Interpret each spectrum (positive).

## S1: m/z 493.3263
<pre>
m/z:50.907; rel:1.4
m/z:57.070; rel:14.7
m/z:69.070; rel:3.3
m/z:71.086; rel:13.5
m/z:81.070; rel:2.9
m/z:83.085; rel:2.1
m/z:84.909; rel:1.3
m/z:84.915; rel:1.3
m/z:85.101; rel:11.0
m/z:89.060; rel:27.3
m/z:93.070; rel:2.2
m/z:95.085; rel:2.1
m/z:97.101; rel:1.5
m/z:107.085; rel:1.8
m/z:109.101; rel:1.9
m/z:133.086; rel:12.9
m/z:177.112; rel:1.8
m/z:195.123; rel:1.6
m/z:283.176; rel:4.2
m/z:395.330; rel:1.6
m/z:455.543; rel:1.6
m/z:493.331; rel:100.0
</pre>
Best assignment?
Candidate ion formulas, none certain: C27H45N2O6+ (83% of fragment height). By mass alone: 133.086 C6H13O3+, 109.101 C8H13+, 107.085 C8H11+, 97.101 C7H13+, 95.085 C7H11+, 93.070 C7H9+, 89.060 C4H9O2+, 85.101 C6H13+, 83.085 C6H11+, 81.070 C6H9+, 71.086 C5H11+, 69.070 C5H9+, 57.070 C4H9+. Retention 376 s.

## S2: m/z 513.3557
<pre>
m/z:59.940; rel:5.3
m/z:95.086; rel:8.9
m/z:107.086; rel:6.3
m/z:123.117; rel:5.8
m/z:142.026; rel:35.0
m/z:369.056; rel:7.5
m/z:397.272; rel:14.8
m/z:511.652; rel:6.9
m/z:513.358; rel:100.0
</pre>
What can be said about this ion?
Ion formula probably C30H50NaO5+. Confidence 0.50. Retention 372 s.
Ranked candidates for C30H50O5 [M+Na]+: CC(C)C(=O)CCC1(C)C2CCC(C)C1(CCC1(C)C(C)CCC3OC(C)(C)C4(O)CCC31O4)O2 (0.11); Sodwanone S, CC1CCC2OC(C)(C)C(O)CC=C2C1(C)CCC1C(C)(O)CCC2OC(C)(C)C(=O)CCC21C (0.03); CCCCCC(=O)OC1CCC2(C)C(C1)CC(O)C1C2CCC2(C)C(C(C)CCC(=O)O)CCC12 (0.03); something else (0.83)
Peak assignments: 95.086 C7H11+; 107.086 C8H11+; 123.117 C9H15+; 142.026 C6H6O4+•; 397.272 C24H38NaO3+; 513.358 C30H50NaO5+ (precursor)

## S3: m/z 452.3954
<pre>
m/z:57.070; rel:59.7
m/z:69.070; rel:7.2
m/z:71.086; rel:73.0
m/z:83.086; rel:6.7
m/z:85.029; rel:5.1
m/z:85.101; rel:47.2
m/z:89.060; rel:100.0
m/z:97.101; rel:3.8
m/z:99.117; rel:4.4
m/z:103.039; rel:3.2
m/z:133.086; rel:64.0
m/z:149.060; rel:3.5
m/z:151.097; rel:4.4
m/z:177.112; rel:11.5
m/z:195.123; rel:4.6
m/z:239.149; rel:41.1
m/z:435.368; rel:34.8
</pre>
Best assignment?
[M+NH4]+ of C24H50O6; a weak lead is CCCCCCCCCCCCCCOCCOCCOCCOCCOCCO or something close to it. Likely class: Organooxygen compounds. Confidence 0.54. Retention 361 s.
Ranked candidates for C24H50O6 [M+NH4]+: CCCCCCCCCCCCCCOCCOCCOCCOCCOCCO (0.54); something else (0.46)
Peak assignments: 57.070 C4H9+; 69.070 C5H9+; 71.086 C5H11+; 83.086 C6H11+; 85.029 C4H5O2+; 85.101 C6H13+; 99.117 C7H15+; 151.097 C6H15O4+; 195.123 C8H19O5+; 239.149 C10H23O6+; 435.368 C24H51O6+ (loss of NH3)

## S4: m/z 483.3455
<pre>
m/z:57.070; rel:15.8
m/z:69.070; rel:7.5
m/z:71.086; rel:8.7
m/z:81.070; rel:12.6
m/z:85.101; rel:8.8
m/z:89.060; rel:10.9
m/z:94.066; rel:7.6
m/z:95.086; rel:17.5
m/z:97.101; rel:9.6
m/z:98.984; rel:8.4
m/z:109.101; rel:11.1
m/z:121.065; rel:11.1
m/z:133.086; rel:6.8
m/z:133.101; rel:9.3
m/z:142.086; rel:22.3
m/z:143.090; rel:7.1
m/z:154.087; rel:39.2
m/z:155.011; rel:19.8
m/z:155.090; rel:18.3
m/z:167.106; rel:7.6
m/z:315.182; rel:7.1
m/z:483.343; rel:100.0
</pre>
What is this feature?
Ion formula probably C29H48NaO4+. Another ion of the same compound would help confirm this. Confidence 0.76. Retention 379 s.
Peak assignments: 57.070 C4H9+; 69.070 C5H9+; 71.086 C5H11+; 81.070 C6H9+; 85.101 C6H13+; 95.086 C7H11+; 97.101 C7H13+; 109.101 C8H13+; 121.065 C8H9O+; 133.101 C10H13+; 167.106 C10H15O2+; 483.343 C29H48NaO4+ (precursor)

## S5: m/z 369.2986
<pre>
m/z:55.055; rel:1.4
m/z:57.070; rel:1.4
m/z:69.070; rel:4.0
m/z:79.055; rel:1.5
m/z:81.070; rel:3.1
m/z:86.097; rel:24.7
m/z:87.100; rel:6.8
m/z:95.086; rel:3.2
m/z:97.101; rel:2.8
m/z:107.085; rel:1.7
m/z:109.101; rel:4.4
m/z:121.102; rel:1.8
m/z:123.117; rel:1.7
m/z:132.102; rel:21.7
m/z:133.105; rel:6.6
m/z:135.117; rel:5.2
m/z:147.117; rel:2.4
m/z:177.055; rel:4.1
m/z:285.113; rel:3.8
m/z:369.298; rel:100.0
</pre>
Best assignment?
By mass alone: 147.117 C11H15+, 135.117 C10H15+, 132.102 C6H14NO2+, 123.117 C9H15+, 121.102 C9H13+, 109.101 C8H13+, 107.085 C8H11+, 97.101 C7H13+, 95.086 C7H11+, 86.097 C5H12N+, 81.070 C6H9+, 79.055 C6H7+, 69.070 C5H9+, 57.070 C4H9+. Retention 379 s.

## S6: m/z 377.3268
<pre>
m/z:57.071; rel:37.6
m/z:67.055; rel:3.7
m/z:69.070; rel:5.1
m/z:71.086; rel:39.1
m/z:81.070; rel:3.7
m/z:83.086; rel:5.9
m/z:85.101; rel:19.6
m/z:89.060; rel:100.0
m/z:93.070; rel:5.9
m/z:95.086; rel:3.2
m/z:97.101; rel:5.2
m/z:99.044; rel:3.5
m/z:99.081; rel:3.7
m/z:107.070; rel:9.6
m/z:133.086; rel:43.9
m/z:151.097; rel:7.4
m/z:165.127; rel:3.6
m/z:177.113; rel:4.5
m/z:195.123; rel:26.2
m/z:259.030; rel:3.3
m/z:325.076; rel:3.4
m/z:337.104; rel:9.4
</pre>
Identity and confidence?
[M+H]+ of C21H44O5; a weak lead is 2-[2-[2-(2-tridecoxyethoxy)ethoxy]ethoxy]ethanol, CCCCCCCCCCCCCOCCOCCOCCOCCO or something close to it. Likely class: Organooxygen compounds. Confidence 0.58. Retention 373 s.
Ranked candidates for C21H44O5 [M+H]+: 2-[2-[2-(2-tridecoxyethoxy)ethoxy]ethoxy]ethanol, CCCCCCCCCCCCCOCCOCCOCCOCCO (0.58); something else (0.42)
Peak assignments: 57.071 C4H9+; 69.070 C5H9+; 71.086 C5H11+; 83.086 C6H11+; 85.101 C6H13+; 93.070 C7H9+; 97.101 C7H13+; 107.070 C4H11O3+; 151.097 C6H15O4+; 195.123 C8H19O5+

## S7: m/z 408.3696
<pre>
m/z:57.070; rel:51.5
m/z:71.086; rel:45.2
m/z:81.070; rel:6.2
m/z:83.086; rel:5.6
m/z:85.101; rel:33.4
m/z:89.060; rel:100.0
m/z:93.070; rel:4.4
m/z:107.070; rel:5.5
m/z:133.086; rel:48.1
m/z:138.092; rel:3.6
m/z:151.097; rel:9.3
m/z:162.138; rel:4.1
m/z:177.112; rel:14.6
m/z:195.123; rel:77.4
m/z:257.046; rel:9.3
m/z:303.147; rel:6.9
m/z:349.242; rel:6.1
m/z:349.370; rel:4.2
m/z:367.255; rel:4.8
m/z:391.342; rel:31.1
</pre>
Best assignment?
[M+NH4]+ of C22H46O5; a weak lead is 2-[2-[2-(2-tetradecoxyethoxy)ethoxy]ethoxy]ethanol, CCCCCCCCCCCCCCOCCOCCOCCOCCO or something close to it. Confidence 0.69. Retention 370 s.
Ranked candidates for C22H46O5 [M+NH4]+: 2-[2-[2-(2-tetradecoxyethoxy)ethoxy]ethoxy]ethanol, CCCCCCCCCCCCCCOCCOCCOCCOCCO (0.69); something else (0.31)
Peak assignments: 57.070 C4H9+; 71.086 C5H11+; 81.070 C6H9+; 83.086 C6H11+; 85.101 C6H13+; 93.070 C7H9+; 107.070 C4H11O3+; 151.097 C6H15O4+; 195.123 C8H19O5+; 391.342 C22H47O5+ (loss of NH3)

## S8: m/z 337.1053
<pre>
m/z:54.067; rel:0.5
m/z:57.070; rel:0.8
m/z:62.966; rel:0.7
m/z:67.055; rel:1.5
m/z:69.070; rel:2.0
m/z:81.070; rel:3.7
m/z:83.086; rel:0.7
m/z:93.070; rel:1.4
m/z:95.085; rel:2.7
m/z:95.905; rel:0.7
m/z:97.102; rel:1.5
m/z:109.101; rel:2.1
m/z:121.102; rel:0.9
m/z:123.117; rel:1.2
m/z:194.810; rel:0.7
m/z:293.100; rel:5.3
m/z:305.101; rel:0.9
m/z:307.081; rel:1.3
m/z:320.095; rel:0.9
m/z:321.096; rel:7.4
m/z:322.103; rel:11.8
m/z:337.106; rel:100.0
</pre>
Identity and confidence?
Ion formula probably C18H18NaO5+. This spectrum alone may not be enough to confirm it. Retention 376 s.

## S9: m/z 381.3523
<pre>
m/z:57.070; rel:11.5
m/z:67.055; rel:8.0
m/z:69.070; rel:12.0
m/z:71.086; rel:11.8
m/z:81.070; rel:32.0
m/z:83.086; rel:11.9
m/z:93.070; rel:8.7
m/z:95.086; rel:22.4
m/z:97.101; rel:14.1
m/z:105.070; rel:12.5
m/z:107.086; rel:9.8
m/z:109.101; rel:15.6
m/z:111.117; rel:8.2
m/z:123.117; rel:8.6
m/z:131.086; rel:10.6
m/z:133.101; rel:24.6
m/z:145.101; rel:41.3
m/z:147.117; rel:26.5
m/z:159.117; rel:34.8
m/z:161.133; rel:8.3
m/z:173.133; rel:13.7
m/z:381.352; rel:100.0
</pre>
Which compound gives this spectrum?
Ion C28H45+, likely [M+H-2H2O]+ of C28H48O2; structure open. Likely class: Steroids and steroid derivatives. Confidence 0.83. Retention 367 s.
Peak assignments: 57.070 C4H9+; 67.055 C5H7+; 69.070 C5H9+; 71.086 C5H11+; 81.070 C6H9+; 83.086 C6H11+; 93.070 C7H9+; 95.086 C7H11+; 97.101 C7H13+; 105.070 C8H9+; 107.086 C8H11+; 109.101 C8H13+; 111.117 C8H15+; 123.117 C9H15+; 131.086 C10H11+; 133.101 C10H13+; 145.101 C11H13+; 147.117 C11H15+; 159.117 C12H15+; 161.133 C12H17+; 173.133 C13H17+; 381.352 C28H45+ (precursor)

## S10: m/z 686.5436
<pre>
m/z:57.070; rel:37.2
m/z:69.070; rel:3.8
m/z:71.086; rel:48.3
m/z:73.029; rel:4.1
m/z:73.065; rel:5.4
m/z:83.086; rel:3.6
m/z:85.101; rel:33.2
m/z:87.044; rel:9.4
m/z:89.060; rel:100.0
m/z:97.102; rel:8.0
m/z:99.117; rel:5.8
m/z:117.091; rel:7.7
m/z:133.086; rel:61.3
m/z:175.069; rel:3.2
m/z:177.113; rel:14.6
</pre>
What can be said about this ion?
[M+NH4]+ of C35H72O11; a weak lead is CCCCCCCCCCCCCCCOCCOCCOCCOCCOCCOCCOCCOCCOCCOCCO or something close to it. Likely class: Organooxygen compounds. Confidence 0.53. Retention 372 s.
Ranked candidates for C35H72O11 [M+NH4]+: CCCCCCCCCCCCCCCOCCOCCOCCOCCOCCOCCOCCOCCOCCOCCO (0.40); something else (0.60)
Peak assignments: 57.070 C4H9+; 71.086 C5H11+; 73.029 C3H5O2+; 73.065 C4H9O+; 85.101 C6H13+; 87.044 C4H7O2+; 89.060 C4H9O2+; 97.102 C7H13+; 99.117 C7H15+; 117.091 C6H13O2+; 133.086 C6H13O3+; 177.113 C8H17O4+

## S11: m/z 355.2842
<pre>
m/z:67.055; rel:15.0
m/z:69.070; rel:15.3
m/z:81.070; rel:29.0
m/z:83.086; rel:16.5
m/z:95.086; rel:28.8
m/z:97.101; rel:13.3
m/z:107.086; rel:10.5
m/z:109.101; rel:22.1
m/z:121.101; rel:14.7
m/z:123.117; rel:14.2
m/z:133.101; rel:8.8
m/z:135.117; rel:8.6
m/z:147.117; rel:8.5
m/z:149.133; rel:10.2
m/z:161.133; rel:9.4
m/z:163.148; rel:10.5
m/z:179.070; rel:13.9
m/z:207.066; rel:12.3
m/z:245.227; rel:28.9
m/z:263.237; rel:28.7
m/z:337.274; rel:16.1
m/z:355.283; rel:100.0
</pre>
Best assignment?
Ion C21H39O4+, likely [M+H]+ of C21H38O4; structure open. Confidence 0.96. Retention 363 s.
Peak assignments: 67.055 C5H7+; 69.070 C5H9+; 81.070 C6H9+; 83.086 C6H11+; 95.086 C7H11+; 97.101 C7H13+; 107.086 C8H11+; 109.101 C8H13+; 121.101 C9H13+; 123.117 C9H15+; 133.101 C10H13+; 135.117 C10H15+; 147.117 C11H15+; 149.133 C11H17+; 161.133 C12H17+; 163.148 C12H19+; 245.227 C18H29+; 263.237 C18H31O+ (loss of C3H8O3); 337.274 C21H37O3+ (loss of H2O); 355.283 C21H39O4+ (precursor)

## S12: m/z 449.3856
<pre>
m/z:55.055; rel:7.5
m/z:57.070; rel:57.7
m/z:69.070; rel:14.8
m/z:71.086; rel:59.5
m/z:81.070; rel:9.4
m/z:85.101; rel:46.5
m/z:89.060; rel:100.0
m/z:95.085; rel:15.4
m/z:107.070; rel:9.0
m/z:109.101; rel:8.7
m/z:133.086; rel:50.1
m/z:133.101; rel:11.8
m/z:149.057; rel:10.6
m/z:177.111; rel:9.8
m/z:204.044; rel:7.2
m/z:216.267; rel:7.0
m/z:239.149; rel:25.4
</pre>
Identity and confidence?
[M+H]+ of C25H52O6; a weak lead is CCCCCCCCCCCCCCCOCCOCCOCCOCCOCCO or something close to it. Likely class: Organooxygen compounds. Confidence 0.61. Retention 380 s.
Ranked candidates for C25H52O6 [M+H]+: CCCCCCCCCCCCCCCOCCOCCOCCOCCOCCO (0.61); something else (0.39)
Peak assignments: 55.055 C4H7+; 57.070 C4H9+; 69.070 C5H9+; 71.086 C5H11+; 81.070 C6H9+; 85.101 C6H13+; 95.085 C7H11+; 107.070 C4H11O3+; 109.101 C8H13+; 133.101 C10H13+; 239.149 C10H23O6+

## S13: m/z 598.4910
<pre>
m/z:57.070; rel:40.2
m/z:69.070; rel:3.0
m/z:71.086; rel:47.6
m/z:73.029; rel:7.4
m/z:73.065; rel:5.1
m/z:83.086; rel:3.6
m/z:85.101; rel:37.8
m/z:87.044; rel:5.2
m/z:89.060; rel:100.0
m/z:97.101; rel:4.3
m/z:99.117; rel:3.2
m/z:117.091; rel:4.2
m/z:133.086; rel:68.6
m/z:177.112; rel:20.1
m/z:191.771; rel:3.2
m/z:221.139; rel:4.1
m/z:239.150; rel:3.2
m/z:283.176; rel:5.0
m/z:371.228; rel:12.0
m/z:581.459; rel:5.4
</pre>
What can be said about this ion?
[M+NH4]+ of C31H64O9; a weak lead is CCCCCCCCCCCCCCCOCCOCCOCCOCCOCCOCCOCCOCCO or something close to it. Likely class: Organooxygen compounds. Confidence 0.65. Retention 374 s.
Ranked candidates for C31H64O9 [M+NH4]+: CCCCCCCCCCCCCCCOCCOCCOCCOCCOCCOCCOCCOCCO (0.65); something else (0.35)
Peak assignments: 57.070 C4H9+; 71.086 C5H11+; 73.029 C3H5O2+; 73.065 C4H9O+; 85.101 C6H13+; 87.044 C4H7O2+; 97.101 C7H13+; 117.091 C6H13O2+; 283.176 C12H27O7+; 371.228 C16H35O9+

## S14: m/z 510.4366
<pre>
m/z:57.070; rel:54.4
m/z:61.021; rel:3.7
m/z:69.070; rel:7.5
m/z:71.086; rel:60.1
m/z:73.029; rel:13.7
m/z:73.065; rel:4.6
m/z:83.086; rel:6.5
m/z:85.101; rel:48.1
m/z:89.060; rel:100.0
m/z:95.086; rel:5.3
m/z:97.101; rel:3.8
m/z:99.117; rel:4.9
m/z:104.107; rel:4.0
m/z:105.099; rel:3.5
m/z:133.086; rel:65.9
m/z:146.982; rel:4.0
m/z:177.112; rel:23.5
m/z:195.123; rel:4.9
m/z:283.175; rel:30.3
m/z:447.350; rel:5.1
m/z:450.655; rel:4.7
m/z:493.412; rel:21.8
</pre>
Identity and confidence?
[M+NH4]+ of C27H56O7; a weak lead is CCCCCCCCCCCCCCCOCCOCCOCCOCCOCCOCCO or something close to it. Likely class: Organooxygen compounds. Confidence 0.64. Retention 374 s.
Ranked candidates for C27H56O7 [M+NH4]+: CCCCCCCCCCCCCCCOCCOCCOCCOCCOCCOCCO (0.64); something else (0.36)
Peak assignments: 57.070 C4H9+; 69.070 C5H9+; 71.086 C5H11+; 73.029 C3H5O2+; 73.065 C4H9O+; 83.086 C6H11+; 85.101 C6H13+; 95.086 C7H11+; 99.117 C7H15+; 195.123 C8H19O5+; 283.175 C12H27O7+; 493.412 C27H57O7+ (loss of NH3)

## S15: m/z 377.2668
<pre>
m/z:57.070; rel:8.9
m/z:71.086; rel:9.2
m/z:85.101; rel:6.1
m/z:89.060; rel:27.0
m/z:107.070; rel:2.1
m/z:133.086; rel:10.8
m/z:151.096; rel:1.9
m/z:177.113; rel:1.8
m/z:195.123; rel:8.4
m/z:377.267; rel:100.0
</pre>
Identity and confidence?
Likely the lipid MG 18:2 (C21H38O4, [M+Na]+). Another ion of the same compound would help confirm this. Confidence 0.75. Retention 366 s.
Peak assignments: 57.070 C4H9+; 71.086 C5H11+; 85.101 C6H13+; 107.070 C4H11O3+; 151.096 C6H15O4+; 377.267 C21H38NaO4+ (precursor)

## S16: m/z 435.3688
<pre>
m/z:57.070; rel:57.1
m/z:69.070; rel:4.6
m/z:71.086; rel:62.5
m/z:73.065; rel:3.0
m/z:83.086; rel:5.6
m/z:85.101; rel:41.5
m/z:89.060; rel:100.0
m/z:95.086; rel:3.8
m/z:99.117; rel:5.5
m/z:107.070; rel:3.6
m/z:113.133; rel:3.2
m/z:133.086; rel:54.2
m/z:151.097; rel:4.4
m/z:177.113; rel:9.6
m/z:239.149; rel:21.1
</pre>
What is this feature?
[M+H]+ of C24H50O6; a weak lead is CCCCCCCCCCCCCCOCCOCCOCCOCCOCCO or something close to it. Confidence 0.54. Retention 364 s.
Ranked candidates for C24H50O6 [M+H]+: CCCCCCCCCCCCCCOCCOCCOCCOCCOCCO (0.54); something else (0.46)
Peak assignments: 57.070 C4H9+; 69.070 C5H9+; 71.086 C5H11+; 83.086 C6H11+; 85.101 C6H13+; 99.117 C7H15+; 151.097 C6H15O4+; 239.149 C10H23O6+

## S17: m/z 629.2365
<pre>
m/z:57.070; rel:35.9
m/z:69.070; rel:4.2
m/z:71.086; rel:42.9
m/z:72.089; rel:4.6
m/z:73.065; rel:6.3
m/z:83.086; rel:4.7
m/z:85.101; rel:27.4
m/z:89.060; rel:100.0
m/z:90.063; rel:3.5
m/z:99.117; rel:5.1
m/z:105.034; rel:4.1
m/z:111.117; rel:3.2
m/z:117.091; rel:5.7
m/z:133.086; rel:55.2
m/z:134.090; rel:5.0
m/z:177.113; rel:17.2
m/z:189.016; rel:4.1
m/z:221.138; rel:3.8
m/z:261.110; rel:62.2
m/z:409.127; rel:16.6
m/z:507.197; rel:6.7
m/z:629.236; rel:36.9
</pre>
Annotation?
Candidate ion formulas, none certain: C34H38NaO10+ (86% of fragment height). By mass alone: 133.086 C6H13O3+, 117.091 C6H13O2+, 99.117 C7H15+, 89.060 C4H9O2+, 85.101 C6H13+, 73.065 C4H9O+, 71.086 C5H11+, 57.070 C4H9+. Retention 368 s.

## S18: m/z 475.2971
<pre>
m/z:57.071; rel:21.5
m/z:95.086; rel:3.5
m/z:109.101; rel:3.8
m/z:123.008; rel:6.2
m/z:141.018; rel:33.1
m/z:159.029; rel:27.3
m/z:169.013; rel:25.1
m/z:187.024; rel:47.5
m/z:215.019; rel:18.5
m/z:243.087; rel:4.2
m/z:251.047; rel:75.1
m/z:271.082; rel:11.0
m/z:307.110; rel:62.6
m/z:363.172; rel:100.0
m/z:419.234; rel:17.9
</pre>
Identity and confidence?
Tentatively bis(2,4-ditert-butylphenyl) hydrogen phosphate, CC(C)(C)c1ccc(OP(=O)(O)Oc2ccc(C(C)(C)C)cc2C(C)(C)C)c(C(C)(C)C)c1 (C28H43O4P, [M+H]+). A better scan would help confirm this. Confidence 0.53. Retention 364 s.
Ranked candidates for C28H43O4P [M+H]+: bis(2,4-ditert-butylphenyl) hydrogen phosphate, CC(C)(C)c1ccc(OP(=O)(O)Oc2ccc(C(C)(C)C)cc2C(C)(C)C)c(C(C)(C)C)c1 (0.53); something else (0.47)
Peak assignments: 57.071 C4H9+; 251.047 C12H12O4P+; 307.110 C16H20O4P+; 363.172 C20H28O4P+; 419.234 C24H36O4P+ (loss of C4H8)

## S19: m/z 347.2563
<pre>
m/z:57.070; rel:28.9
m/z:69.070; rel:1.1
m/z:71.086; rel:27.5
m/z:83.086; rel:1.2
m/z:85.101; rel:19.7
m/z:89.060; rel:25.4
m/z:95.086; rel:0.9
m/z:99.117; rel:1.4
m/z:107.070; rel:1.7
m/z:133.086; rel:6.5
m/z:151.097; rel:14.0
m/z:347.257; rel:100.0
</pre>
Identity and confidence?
Ion formula probably C20H36NaO3+. Another ion of the same compound would help confirm this. Confidence 0.88. Retention 367 s.
Peak assignments: 57.070 C4H9+; 71.086 C5H11+; 83.086 C6H11+; 85.101 C6H13+; 99.117 C7H15+; 107.070 C4H11O3+; 347.257 C20H36NaO3+ (precursor)

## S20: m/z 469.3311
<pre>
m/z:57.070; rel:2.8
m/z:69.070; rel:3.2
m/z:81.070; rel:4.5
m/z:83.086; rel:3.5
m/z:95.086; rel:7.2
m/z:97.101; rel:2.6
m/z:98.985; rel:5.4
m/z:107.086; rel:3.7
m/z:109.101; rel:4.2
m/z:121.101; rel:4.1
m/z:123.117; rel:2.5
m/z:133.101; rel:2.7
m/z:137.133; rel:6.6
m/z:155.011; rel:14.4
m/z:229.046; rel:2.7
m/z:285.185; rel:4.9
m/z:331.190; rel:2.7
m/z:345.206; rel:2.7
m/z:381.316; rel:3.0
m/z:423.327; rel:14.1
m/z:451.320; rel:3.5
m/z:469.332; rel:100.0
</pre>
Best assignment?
Ion formula probably C28H46NaO4+. A better scan would help confirm this. Confidence 0.68. Retention 369 s.
Peak assignments: 57.070 C4H9+; 69.070 C5H9+; 81.070 C6H9+; 83.086 C6H11+; 95.086 C7H11+; 97.101 C7H13+; 107.086 C8H11+; 109.101 C8H13+; 121.101 C9H13+; 123.117 C9H15+; 133.101 C10H13+; 137.133 C10H17+; 229.046 C11H10NaO4+; 285.185 C19H25O2+; 381.316 C27H41O+ (loss of CH5NaO3); 451.320 C28H44NaO3+ (loss of H2O); 469.332 C28H46NaO4+ (precursor)

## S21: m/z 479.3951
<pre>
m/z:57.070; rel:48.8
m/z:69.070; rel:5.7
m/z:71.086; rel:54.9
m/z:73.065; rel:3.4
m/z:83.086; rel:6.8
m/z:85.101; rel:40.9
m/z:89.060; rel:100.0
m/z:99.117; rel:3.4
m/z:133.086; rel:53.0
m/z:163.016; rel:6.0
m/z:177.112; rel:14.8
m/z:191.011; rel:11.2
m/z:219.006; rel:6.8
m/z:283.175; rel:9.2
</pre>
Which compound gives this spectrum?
[M+H]+ of C26H54O7; a weak lead is 3,6,9,12,15,18-Hexaoxadotriacontan-1-ol, CCCCCCCCCCCCCCOCCOCCOCCOCCOCCOCCO or something close to it. Likely class: Organooxygen compounds. Confidence 0.66. Retention 362 s.
Ranked candidates for C26H54O7 [M+H]+: 3,6,9,12,15,18-Hexaoxadotriacontan-1-ol, CCCCCCCCCCCCCCOCCOCCOCCOCCOCCOCCO (0.66); something else (0.34)
Peak assignments: 57.070 C4H9+; 69.070 C5H9+; 71.086 C5H11+; 83.086 C6H11+; 85.101 C6H13+; 283.175 C12H27O7+

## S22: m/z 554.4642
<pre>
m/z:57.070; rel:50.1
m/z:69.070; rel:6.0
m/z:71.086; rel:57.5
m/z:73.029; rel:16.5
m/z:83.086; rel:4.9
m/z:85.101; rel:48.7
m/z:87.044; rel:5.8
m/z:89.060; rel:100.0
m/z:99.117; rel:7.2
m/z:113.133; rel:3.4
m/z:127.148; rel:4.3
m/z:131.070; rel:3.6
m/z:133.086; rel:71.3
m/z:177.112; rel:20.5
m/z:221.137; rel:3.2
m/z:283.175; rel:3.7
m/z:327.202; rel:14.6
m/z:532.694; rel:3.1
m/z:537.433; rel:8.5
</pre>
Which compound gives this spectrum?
[M+NH4]+ of C29H60O8; a weak lead is CCCCCCCCCCCCCCCOCCOCCOCCOCCOCCOCCOCCO or something close to it. Confidence 0.64. Retention 373 s.
Ranked candidates for C29H60O8 [M+NH4]+: CCCCCCCCCCCCCCCOCCOCCOCCOCCOCCOCCOCCO (0.64); something else (0.36)
Peak assignments: 57.070 C4H9+; 69.070 C5H9+; 71.086 C5H11+; 73.029 C3H5O2+; 83.086 C6H11+; 85.101 C6H13+; 87.044 C4H7O2+; 99.117 C7H15+; 127.148 C9H19+; 327.202 C14H31O8+

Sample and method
Sample origin: Homo sapiens
MS platform: Q Exactive
Time: day 33
Extract: ethanol-water (9:1)
Clinical group: Staphylococcus aureus device infection
Material: feces swab
Treatment: bacteriophage therapy with antibiotics
Method: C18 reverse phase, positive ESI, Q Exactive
Project: Bacteriophage
MassIVE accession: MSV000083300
